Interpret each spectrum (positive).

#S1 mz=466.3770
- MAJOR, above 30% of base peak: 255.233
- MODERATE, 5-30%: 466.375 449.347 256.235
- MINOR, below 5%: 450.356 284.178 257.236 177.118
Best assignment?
[M+NH4]+ of C24H48O7; a weak lead is CCCCCCCCCCCCCC(=O)OCCOCCOCCOCCOCCO or something close to it. Class: Fatty Acyls. Confidence 0.65. Observed at 7.0 min.
Possible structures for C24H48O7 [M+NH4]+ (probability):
  0.65 CCCCCCCCCCCCCC(=O)OCCOCCOCCOCCOCCO
  0.35 not listed
Peak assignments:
  255.233 = C16H31O2+
  449.347 = C24H49O7+ (loss of NH3)
  466.375 = precursor

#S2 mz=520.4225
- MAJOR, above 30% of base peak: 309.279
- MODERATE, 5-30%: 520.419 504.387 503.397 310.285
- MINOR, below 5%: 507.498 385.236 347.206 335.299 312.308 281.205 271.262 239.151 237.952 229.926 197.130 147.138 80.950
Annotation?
Ion formula probably C28H58NO7+. This ion alone may not settle the call. Much of the strong signal is not assigned to this ion. Observed at 7.8 min.

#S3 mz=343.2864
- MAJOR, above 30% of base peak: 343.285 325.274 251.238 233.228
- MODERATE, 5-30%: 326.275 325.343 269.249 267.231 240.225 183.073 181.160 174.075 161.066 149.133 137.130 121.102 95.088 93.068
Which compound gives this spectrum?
Ion formula probably C20H39O4+. Confidence 0.79. Observed at 7.1 min.
Peak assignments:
  93.068 = C7H9+
  121.102 = C9H13+
  149.133 = C11H17+
  181.160 = C12H21O+
  233.228 = C17H29+
  251.238 = C17H31O+ (loss of C3H8O3)
  267.231 = C17H31O2+ (loss of C3H8O2)
  269.249 = C17H33O2+ (loss of C3H6O2)
  325.274 = C20H37O3+ (loss of H2O)
  343.285 = precursor

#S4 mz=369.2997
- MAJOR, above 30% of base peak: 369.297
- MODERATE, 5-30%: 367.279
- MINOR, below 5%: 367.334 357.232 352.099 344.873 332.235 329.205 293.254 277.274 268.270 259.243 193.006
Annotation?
Ion formula probably C22H41O4+. A better scan would help confirm this. Observed at 7.4 min.

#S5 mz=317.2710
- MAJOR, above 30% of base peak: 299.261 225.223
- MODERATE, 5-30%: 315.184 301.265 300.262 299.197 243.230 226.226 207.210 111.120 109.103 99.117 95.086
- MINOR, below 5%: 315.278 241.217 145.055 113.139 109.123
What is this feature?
Likely the lipid MG 15:0 (C18H36O4, [M+H]+). Confidence 0.78. Observed at 6.9 min.
Peak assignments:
  95.086 = C7H11+
  99.117 = C7H15+
  109.103 = C8H13+
  207.210 = C15H27+
  225.223 = C15H29O+ (loss of C3H8O3)
  241.217 = C15H29O2+ (loss of C3H8O2)
  243.230 = C15H31O2+ (loss of C3H6O2)
  299.261 = C18H35O3+ (loss of H2O)

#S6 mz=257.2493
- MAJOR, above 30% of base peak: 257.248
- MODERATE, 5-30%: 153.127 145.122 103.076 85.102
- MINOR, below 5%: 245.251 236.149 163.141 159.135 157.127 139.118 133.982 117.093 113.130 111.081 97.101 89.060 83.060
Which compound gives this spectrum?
Ion formula probably C16H33O2+. Observed at 7.6 min.

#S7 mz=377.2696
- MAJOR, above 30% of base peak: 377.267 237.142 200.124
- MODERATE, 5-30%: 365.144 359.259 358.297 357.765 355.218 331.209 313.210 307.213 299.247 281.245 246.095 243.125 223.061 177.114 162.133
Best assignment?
Ion formula probably C21H38NaO4+. This ion alone may not settle the call. Much of the strong signal is not assigned to this ion. Observed at 7.1 min.

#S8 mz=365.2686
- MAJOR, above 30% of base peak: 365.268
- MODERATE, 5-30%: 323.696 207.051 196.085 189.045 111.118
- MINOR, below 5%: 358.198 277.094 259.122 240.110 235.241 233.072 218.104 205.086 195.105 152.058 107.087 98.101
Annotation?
Ion formula probably C20H38NaO4+. This ion alone may not settle the call. Observed at 7.1 min.

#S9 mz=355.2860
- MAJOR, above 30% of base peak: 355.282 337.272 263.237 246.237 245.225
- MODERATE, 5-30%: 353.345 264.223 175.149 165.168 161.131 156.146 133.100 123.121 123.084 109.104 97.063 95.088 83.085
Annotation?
Ion C21H39O4+, likely [M+H]+ of C21H38O4; structure open. Confidence 0.78. Observed at 7.1 min.
Peak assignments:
  83.085 = C6H11+
  133.100 = C10H13+
  161.131 = C12H17+
  175.149 = C13H19+
  245.225 = C18H29+
  263.237 = C18H31O+ (loss of C3H8O3)
  337.272 = C21H37O3+ (loss of H2O)
  355.282 = precursor

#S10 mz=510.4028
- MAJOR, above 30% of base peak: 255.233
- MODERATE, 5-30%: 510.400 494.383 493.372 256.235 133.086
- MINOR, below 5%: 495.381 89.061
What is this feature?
[M+NH4]+ of C26H52O8; a weak lead is CCCCCCCCCCCCCC(=O)OCCOCCOCCOCCOCCOCCO or something close to it. Confidence 0.59. Observed at 7.0 min.
Possible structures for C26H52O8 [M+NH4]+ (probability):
  0.59 CCCCCCCCCCCCCC(=O)OCCOCCOCCOCCOCCOCCO
  0.41 not listed
Peak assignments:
  133.086 = C6H13O3+
  255.233 = C16H31O2+
  493.372 = C26H53O8+ (loss of NH3)
  510.400 = precursor

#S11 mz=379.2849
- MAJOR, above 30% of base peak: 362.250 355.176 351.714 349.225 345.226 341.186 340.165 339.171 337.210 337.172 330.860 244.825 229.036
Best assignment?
Ion formula probably C21H40NaO4+. This ion alone may not settle the call. Observed at 7.4 min.

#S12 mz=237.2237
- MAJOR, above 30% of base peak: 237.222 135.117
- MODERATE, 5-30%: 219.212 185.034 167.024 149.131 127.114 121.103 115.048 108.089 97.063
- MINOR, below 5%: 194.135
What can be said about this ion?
Ion formula probably C16H29O+. Confidence 0.62. Observed at 6.8 min.
Possible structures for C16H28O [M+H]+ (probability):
  0.13 Ambroxide, CC1(C)CCCC2(C)C1CCC1(C)OCCC12
  0.87 not listed
Peak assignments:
  97.063 = C6H9O+
  121.103 = C9H13+
  127.114 = C8H15O+
  135.117 = C10H15+
  149.131 = C11H17+ (loss of C5H12O)
  219.212 = C16H27+ (loss of H2O)
  237.222 = precursor

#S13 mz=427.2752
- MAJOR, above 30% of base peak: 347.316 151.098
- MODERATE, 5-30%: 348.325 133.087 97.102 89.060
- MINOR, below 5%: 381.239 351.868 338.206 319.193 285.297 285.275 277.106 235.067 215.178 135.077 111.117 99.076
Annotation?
[M+H]+ of C20H42O7S; a weak lead is 2-[2-(2-tetradecoxyethoxy)ethoxy]ethyl hydrogen sulfate, CCCCCCCCCCCCCCOCCOCCOCCOS(=O)(=O)O or something close to it. Confidence 0.60. Observed at 7.1 min.
Possible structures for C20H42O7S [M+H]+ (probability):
  0.60 2-[2-(2-tetradecoxyethoxy)ethoxy]ethyl hydrogen sulfate, CCCCCCCCCCCCCCOCCOCCOCCOS(=O)(=O)O
  0.40 not listed
Peak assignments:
  89.060 = C4H9O2+
  97.102 = C7H13+
  133.087 = C6H13O3+
  151.098 = C6H15O4+
  347.316 = C20H43O4+ (loss of SO3)

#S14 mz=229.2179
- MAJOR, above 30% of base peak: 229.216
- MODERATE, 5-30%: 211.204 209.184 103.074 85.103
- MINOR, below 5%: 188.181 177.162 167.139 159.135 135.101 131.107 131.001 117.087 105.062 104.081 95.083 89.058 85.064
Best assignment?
Ion formula probably C14H29O2+. Observed at 7.0 min.

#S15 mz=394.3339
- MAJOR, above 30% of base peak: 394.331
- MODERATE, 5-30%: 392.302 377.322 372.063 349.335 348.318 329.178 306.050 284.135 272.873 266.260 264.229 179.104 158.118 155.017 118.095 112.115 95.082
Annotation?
Ion formula probably C24H44NO3+. A better scan would help confirm this. Observed at 6.8 min.

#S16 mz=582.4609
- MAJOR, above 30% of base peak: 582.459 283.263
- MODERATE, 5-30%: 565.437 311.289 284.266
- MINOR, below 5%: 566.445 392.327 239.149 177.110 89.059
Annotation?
[M+NH4]+ of C30H60O9; probably CCCCCCCCCCCCCCCC(=O)OCCOCCOCCOCCOCCOCCOCCO or a near isomer. Class: Fatty Acyls. Confidence 0.73. Observed at 7.5 min.
Possible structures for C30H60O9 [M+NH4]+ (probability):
  0.73 CCCCCCCCCCCCCCCC(=O)OCCOCCOCCOCCOCCOCCOCCO
  0.27 not listed
Peak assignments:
  283.263 = C18H35O2+
  565.437 = C30H61O9+ (loss of NH3)
  582.459 = precursor

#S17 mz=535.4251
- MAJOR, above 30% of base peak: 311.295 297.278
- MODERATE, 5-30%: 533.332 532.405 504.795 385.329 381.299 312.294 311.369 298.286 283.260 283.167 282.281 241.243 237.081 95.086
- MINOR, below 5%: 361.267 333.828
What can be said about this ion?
Ion C29H59O8+, likely [M+H]+ of C29H58O8; structure open. Class: Glycerolipids. A better scan would help confirm this. Confidence 0.90. Observed at 7.9 min.
Peak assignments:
  95.086 = C7H11+
  297.278 = C19H37O2+
  311.295 = C20H39O2+
  311.369 = C22H47+
  385.329 = C23H45O4+

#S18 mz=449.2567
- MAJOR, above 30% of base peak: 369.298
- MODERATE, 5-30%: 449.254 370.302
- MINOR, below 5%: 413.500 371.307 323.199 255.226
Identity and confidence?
[M+Na]+ of C20H42O7S; probably 2-[2-(2-tetradecoxyethoxy)ethoxy]ethyl hydrogen sulfate, CCCCCCCCCCCCCCOCCOCCOCCOS(=O)(=O)O or a near isomer. Class: Organic sulfuric acids and derivatives. Confidence 0.78. Observed at 7.1 min.
Possible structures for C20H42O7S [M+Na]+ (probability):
  0.78 2-[2-(2-tetradecoxyethoxy)ethoxy]ethyl hydrogen sulfate, CCCCCCCCCCCCCCOCCOCCOCCOS(=O)(=O)O
  0.22 not listed
Peak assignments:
  369.298 = C20H42NaO4+ (loss of SO3)
  449.254 = precursor

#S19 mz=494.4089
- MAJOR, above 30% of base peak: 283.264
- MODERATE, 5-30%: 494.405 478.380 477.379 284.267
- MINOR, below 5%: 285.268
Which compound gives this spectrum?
Composition C26H56NO7+; not identified further. Much of the strong signal is not assigned to this ion. Observed at 7.6 min.

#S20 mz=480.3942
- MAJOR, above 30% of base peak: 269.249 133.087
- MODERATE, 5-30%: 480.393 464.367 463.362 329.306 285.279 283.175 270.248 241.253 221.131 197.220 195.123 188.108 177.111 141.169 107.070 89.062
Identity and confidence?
Fragments with one fitting formula: 107.070 C4H11O3+, 89.062 C4H9O2+. Observed at 7.4 min.

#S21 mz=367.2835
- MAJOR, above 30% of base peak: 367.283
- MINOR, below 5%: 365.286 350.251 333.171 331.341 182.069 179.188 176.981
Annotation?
Composition C20H40NaO4+; not identified further. This ion alone may not settle the call. Observed at 7.6 min.

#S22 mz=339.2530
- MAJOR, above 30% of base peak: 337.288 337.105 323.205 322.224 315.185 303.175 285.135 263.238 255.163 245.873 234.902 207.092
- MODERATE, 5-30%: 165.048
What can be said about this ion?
Ion formula probably C18H36NaO4+. This ion alone may not settle the call. Observed at 6.9 min.

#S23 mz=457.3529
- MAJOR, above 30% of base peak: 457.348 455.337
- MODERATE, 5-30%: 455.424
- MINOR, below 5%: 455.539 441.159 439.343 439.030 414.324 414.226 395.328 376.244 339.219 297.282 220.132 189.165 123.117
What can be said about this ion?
Ion formula probably C26H49O6+. A better scan would help confirm this. Observed at 7.4 min.

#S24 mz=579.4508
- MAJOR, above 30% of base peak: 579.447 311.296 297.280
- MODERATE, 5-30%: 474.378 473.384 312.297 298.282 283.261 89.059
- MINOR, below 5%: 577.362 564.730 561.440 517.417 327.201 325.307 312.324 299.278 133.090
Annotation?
Formula candidates: C30H64N2O6P+ 0.74. The first would be C30H63N2O6P as [M+H]+. Assuming C30H64N2O6P+: assigned ions: 311.296 C20H39O2+, 297.280 C19H37O2+, 283.261 C18H35O2+. Observed at 7.9 min.

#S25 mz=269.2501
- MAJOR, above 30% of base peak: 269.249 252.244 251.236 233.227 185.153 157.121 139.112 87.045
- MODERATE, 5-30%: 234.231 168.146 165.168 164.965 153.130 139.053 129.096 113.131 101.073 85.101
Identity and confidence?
Ion formula probably C17H33O2+. Confidence 0.55. Observed at 7.5 min.
Peak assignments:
  85.101 = C6H13+
  87.045 = C4H7O2+
  113.131 = C8H17+
  139.112 = C9H15O+
  157.121 = C9H17O2+
  185.153 = C11H21O2+ (loss of C6H12)
  233.227 = C17H29+ (loss of 2 H2O)
  251.236 = C17H31O+ (loss of H2O)
  269.249 = precursor

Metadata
Organism: Homo sapiens
Acquired on: maXis
Method: C18 reverse phase, ESI positive, maXis
Extract: ethanol-water 1:1
Clinical group: healthy
Material: facial skin swab
Project: Shiseido skin samples
